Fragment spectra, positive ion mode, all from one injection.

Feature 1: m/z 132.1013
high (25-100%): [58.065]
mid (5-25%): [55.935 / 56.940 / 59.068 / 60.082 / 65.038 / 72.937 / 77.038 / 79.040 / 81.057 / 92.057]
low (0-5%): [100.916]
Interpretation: C6H14NO2+; most likely C6H13NO2 as [M+H]+. No structure assigned. Likely class: Carboxylic acids and derivatives. Confidence 0.70. Retention 83 s.
Fragment ions: 65.038 = C5H5+; 60.082 = C3H10N+; 58.065 = C3H8N+

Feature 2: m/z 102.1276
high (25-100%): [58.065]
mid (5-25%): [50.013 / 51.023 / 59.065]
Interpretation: Likely Triethylamine, CCN(CC)CC (C6H15N, [M+H]+). Likely class: Organonitrogen compounds. Confidence 0.76. Retention 84 s.
Structure candidates for C6H15N [M+H]+, most likely first: Triethylamine, CCN(CC)CC, p=0.76; none of these, p=0.24
Fragment ions: 58.065 = C3H8N+

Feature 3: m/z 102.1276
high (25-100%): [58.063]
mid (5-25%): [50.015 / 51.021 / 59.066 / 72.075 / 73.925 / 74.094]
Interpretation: The ion is C6H16N+. This scan alone may not settle the call. Much of the strong signal is not assigned to this ion. Retention 84 s.

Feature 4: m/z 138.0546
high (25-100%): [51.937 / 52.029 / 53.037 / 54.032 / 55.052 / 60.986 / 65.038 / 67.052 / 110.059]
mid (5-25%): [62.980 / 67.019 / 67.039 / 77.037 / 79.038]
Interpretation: The ion is C7H8NO2+. This scan alone may not settle the call. Much of the strong signal is not assigned to this ion. Retention 84 s.

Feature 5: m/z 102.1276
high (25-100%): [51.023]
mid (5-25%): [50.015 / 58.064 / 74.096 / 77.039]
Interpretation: C6H16N+; most likely C6H15N as [M+H]+. No structure assigned. Retention 86 s.

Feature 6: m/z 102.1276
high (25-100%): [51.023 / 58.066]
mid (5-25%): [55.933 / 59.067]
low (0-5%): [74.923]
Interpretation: C6H16N+; most likely C6H15N as [M+H]+. No structure assigned. Retention 86 s.

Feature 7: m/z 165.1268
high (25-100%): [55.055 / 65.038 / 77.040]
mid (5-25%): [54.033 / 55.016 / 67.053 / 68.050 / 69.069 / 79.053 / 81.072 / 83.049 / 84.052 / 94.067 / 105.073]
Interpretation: C11H17O+; most likely C11H16O as [M+H]+. No structure assigned. Confidence 0.83. Retention 86 s.
Fragment ions: 83.049 = C5H7O+; 79.053 = C6H7+; 69.069 = C5H9+; 67.053 = C5H7+; 65.038 = C5H5+; 55.055 = C4H7+

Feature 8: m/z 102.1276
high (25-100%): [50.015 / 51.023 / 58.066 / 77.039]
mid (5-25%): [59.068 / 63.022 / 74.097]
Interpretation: C6H16N+; most likely C6H15N as [M+H]+. No structure assigned. Retention 87 s.

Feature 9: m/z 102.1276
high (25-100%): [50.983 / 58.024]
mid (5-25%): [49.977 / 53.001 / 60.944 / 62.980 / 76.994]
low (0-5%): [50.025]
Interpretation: Ion formula probably C6H16N+. Much of the strong signal is not assigned to this ion. Retention 87 s.

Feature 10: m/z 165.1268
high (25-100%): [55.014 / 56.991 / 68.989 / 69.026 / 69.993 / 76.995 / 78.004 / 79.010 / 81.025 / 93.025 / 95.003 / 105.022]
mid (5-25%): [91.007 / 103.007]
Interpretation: The ion is C11H17O+. This scan alone may not settle the call. Much of the strong signal is not assigned to this ion. Retention 87 s.

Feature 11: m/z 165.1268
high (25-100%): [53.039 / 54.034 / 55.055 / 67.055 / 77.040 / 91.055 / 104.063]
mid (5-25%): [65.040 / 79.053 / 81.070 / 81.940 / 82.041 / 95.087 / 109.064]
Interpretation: C11H17O+; most likely C11H16O as [M+H]+. No structure assigned. Confidence 0.75. Retention 88 s.
Fragment ions: 109.064 = C7H9O+; 91.055 = C7H7+; 81.070 = C6H9+; 79.053 = C6H7+; 77.040 = C6H5+; 67.055 = C5H7+; 55.055 = C4H7+; 53.039 = C4H5+

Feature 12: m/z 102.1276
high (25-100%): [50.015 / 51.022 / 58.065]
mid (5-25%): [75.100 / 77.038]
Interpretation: C6H16N+; most likely C6H15N as [M+H]+. No structure assigned. Retention 88 s.

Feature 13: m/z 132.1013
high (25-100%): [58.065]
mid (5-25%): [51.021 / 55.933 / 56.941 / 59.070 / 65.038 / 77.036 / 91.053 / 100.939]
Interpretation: The ion is C6H14NO2+. This scan alone may not settle the call. Confidence 0.98. Retention 89 s.
Structure candidates, most likely first: (3-hydroxy-2-oxopropyl)-trimethylazanium, C[N+](C)(C)CC(=O)CO as [M]+, p=0.04; Alanine betaine, CC(C(=O)[O-])[N+](C)(C)C as [M]+, p=0.04; (2-methoxy-2-oxoethyl)-trimethylazanium, COC(=O)C[N+](C)(C)C as [M]+, p=0.03; none of these, p=0.89
Fragment ions: 65.038 = C5H5+; 58.065 = C3H8N+; 51.021 = C4H3+

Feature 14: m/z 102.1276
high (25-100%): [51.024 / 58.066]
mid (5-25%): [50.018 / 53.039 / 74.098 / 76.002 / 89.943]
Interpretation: The ion is C6H16N+. Retention 90 s.

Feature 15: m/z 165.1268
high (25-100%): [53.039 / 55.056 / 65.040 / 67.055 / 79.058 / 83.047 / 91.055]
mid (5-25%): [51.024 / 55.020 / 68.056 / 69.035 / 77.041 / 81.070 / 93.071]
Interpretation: C11H17O+; most likely C11H16O as [M+H]+. No structure assigned. Confidence 0.85. Retention 90 s.
Fragment ions: 93.071 = C7H9+; 91.055 = C7H7+; 81.070 = C6H9+; 67.055 = C5H7+; 55.056 = C4H7+; 53.039 = C4H5+; 51.024 = C4H3+

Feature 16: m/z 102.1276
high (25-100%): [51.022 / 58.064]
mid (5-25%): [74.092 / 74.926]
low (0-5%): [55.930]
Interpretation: Likely Triethylamine, CCN(CC)CC (C6H15N, [M+H]+). Likely class: Organonitrogen compounds. Confidence 0.75. Retention 90 s.
Structure candidates for C6H15N [M+H]+, most likely first: Triethylamine, CCN(CC)CC, p=0.75; none of these, p=0.25
Fragment ions: 58.064 = C3H8N+

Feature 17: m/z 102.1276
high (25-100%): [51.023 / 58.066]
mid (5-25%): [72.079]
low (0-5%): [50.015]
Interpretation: C6H16N+; most likely C6H15N as [M+H]+. No structure assigned. Retention 91 s.

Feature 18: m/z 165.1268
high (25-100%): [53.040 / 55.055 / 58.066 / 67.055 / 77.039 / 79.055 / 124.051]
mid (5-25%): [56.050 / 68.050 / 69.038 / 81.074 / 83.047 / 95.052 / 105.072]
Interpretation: C11H17O+; most likely C11H16O as [M+H]+. No structure assigned. Confidence 0.82. Retention 91 s.
Fragment ions: 79.055 = C6H7+; 77.039 = C6H5+; 67.055 = C5H7+; 55.055 = C4H7+; 53.040 = C4H5+

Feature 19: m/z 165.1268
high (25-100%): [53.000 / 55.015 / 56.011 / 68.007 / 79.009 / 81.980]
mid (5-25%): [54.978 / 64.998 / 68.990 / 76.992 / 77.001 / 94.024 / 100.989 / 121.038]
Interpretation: The ion is C11H17O+. This scan alone may not settle the call. Much of the strong signal is not assigned to this ion. Retention 92 s.

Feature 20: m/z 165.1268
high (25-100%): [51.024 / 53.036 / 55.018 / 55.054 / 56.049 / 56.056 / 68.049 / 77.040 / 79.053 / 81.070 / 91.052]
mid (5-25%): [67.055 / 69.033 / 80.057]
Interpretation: C11H17O+; most likely C11H16O as [M+H]+. No structure assigned. Confidence 0.82. Retention 92 s.
Structure candidates for C11H16O [M+H]+, most likely first: Jasmone, CCC=CCC1=C(C)CCC1=O, p=0.26; 1-cyclopentylidene-3-methylpent-3-en-2-one, CC=C(C)C(=O)C=C1CCCC1, p=0.07; none of these, p=0.67
Fragment ions: 81.070 = C6H9+; 79.053 = C6H7+; 77.040 = C6H5+; 69.033 = C4H5O+; 67.055 = C5H7+; 55.054 = C4H7+; 55.018 = C3H3O+; 51.024 = C4H3+

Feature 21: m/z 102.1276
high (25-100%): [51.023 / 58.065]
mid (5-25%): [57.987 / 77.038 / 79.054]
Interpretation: C6H16N+; most likely C6H15N as [M+H]+. No structure assigned. Retention 93 s.

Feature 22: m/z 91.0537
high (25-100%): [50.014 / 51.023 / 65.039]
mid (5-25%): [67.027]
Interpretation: Ion formula probably C7H7+. This scan alone may not settle the call. Confidence 0.85. Retention 93 s.
Fragment ions: 65.039 = C5H5+; 51.023 = C4H3+

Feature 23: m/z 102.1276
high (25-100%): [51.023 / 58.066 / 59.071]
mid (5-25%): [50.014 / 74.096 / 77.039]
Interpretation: C6H16N+; most likely C6H15N as [M+H]+. No structure assigned. Retention 94 s.

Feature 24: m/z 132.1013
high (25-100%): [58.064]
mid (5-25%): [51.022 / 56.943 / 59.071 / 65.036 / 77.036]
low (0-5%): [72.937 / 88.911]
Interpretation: The ion is C6H14NO2+. Likely class: Carboxylic acids and derivatives. This scan alone may not settle the call. Confidence 0.98. Retention 95 s.
Fragment ions: 58.064 = C3H8N+; 51.022 = C4H3+

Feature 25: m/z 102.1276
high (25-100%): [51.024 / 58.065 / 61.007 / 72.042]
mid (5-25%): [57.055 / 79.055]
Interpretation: C6H16N+; most likely C6H15N as [M+H]+. No structure assigned. Retention 95 s.

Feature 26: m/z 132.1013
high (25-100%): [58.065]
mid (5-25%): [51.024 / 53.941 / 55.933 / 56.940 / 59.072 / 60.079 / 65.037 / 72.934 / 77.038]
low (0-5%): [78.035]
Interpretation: C6H14NO2+; most likely C6H13NO2 as [M+H]+. No structure assigned. Likely class: Carboxylic acids and derivatives. Confidence 0.71. Retention 95 s.
Fragment ions: 65.037 = C5H5+; 58.065 = C3H8N+; 51.024 = C4H3+

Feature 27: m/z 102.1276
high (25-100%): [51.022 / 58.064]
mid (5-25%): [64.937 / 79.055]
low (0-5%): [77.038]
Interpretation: C6H16N+; most likely C6H15N as [M+H]+. No structure assigned. Retention 96 s.

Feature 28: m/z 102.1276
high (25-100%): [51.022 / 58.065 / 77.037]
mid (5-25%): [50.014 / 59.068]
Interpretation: C6H16N+; most likely C6H15N as [M+H]+. No structure assigned. Retention 96 s.

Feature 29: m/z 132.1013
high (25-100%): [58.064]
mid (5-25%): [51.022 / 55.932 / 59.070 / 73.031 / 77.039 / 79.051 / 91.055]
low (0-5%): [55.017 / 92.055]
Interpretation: The ion is C6H14NO2+. Likely class: Carboxylic acids and derivatives. This scan alone may not settle the call. Confidence 0.98. Retention 97 s.
Fragment ions: 58.064 = C3H8N+; 55.017 = C3H3O+; 51.022 = C4H3+

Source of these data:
Organism listed for the study: Marine sponges, algae and tunicates
Study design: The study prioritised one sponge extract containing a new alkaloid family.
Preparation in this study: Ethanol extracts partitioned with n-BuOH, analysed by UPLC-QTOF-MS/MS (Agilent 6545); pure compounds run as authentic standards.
Extract: n-BuOH partition of EtOH extract
Method: UPLC-QTOF MS/MS, Agilent 6545
Material: marine sponge n-BuOH extract
Data set: Marine Specimens Lab
MassIVE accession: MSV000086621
